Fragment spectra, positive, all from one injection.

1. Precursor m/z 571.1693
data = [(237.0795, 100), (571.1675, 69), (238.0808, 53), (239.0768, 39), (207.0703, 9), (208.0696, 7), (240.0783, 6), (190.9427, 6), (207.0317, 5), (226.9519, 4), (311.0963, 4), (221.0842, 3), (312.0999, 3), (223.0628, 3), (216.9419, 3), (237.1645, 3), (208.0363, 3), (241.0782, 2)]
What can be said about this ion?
Ranked ion formulas (unconfirmed): C26H32N2NaO9S+ (score 0.11, explains 100%). Retention time: 13.9 min.

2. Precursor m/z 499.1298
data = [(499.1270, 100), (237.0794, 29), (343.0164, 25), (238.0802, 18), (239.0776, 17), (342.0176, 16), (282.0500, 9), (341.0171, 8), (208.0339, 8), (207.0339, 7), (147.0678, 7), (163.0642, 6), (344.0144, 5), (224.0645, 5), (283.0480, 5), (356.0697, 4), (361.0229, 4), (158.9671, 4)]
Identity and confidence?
Likely metal adduct ion. Retention time: 12.4 min.

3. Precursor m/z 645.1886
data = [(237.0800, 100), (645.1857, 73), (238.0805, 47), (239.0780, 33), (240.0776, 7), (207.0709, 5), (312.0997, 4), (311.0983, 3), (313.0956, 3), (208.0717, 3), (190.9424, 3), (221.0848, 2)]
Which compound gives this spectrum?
Ranked ion formulas (unconfirmed): C28H34N2NaO14+ (score 0.13, explains 95%). Retention time: 14.4 min.

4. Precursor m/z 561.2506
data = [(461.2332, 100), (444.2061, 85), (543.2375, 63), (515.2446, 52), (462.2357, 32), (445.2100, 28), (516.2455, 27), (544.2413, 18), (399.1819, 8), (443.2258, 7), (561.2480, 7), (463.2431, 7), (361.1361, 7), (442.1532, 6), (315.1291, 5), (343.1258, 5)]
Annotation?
Mass differences fit CH2O2 to 515.2446. Retention time: 4.7 min.

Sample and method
Organism: Streptomyces
MS platform: Bruker maXis ESI Quadrupole TOF
Preparation in this study: Strains grown on YPM agar up to 14 days; agar cores extracted with MeOH, SPE (Evolute ABN), C18 UPLC with water/MeOH 0.1% formic acid gradient, Bruker maXis Q-TOF positive ESI, m/z 150-1550.
Extract: methanol, solid phase extraction
Medium: YPM agar
Material: agar culture extract
